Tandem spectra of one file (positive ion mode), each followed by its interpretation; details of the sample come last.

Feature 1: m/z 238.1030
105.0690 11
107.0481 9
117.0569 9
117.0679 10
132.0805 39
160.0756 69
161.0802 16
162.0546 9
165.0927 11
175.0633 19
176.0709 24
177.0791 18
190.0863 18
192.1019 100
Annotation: Formula candidates: C12H16NO4+ (92% of fragment height). Observed at 1.7 min.

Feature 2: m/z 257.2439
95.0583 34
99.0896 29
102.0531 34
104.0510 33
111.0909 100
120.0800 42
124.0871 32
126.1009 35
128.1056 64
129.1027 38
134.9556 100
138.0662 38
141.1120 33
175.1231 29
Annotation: Unknown. Observed at 3.5 min.

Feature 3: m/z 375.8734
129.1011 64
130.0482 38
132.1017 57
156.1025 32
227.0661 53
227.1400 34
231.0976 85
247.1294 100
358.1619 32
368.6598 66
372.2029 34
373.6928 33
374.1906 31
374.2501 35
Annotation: No annotation. Observed at 3.6 min.

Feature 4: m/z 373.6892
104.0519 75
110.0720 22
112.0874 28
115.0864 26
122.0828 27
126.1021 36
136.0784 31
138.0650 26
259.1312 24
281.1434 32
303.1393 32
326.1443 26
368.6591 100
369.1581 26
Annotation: Small ions: 115.0864 C5H11N2O+. Observed at 3.8 min.

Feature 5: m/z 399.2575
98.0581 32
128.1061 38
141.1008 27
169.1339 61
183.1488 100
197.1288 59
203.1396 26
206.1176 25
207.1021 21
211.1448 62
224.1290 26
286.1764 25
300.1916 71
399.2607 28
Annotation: Formula candidates: C19H35N4O5+ (100% of fragment height). Observed at 3.9 min.

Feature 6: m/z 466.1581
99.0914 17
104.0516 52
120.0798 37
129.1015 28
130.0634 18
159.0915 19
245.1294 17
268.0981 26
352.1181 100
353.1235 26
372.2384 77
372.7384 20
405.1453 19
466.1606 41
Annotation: Small ions: 99.0914 C5H11N2+. Observed at 4.5 min.

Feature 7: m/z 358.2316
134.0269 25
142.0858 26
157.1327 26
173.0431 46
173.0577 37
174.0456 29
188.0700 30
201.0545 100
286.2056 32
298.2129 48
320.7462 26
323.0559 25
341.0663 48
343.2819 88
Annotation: Mass differences fit C2H4O2 to 298.2129. Observed at 4.6 min.

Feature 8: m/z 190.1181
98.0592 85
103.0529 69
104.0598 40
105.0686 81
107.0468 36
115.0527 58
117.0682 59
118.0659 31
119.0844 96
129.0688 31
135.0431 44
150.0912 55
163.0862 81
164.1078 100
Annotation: No confident match or formula. Observed at 5.9 min.

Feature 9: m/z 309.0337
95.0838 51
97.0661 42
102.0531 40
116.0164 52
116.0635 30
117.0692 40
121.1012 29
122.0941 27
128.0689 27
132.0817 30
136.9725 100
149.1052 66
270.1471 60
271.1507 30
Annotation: Small ions: 102.0531 C4H8NO2+, 97.0661 C6H9O+. Observed at 8.2 min.

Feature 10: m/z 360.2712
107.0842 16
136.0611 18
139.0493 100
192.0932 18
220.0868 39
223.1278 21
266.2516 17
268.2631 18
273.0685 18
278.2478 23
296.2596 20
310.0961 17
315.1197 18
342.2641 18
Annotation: No confident match or formula. Observed at 8.9 min.

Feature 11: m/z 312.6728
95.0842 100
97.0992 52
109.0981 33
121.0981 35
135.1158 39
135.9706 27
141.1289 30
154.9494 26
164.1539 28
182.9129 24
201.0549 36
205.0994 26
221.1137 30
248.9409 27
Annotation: Small ions: 97.0992 C7H13+. Observed at 10.2 min.

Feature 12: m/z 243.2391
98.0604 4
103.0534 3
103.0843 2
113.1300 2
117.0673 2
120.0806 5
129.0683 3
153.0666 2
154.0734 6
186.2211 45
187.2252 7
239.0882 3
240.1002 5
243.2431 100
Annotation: Formula candidates: C14H31N2O+ (57% of fragment height). Small ions: 113.1300 C8H17+. Observed at 10.5 min.

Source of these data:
Sample origin: Photorhabdus or Xenorhabdus
MS platform: impact
Preparation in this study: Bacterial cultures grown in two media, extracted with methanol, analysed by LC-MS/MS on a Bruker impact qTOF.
Material: bacterial culture extract
Method: Bruker impact qTOF LC-MS/MS
Extract: methanol
Study: PhotoXeno Thai screen
Keywords: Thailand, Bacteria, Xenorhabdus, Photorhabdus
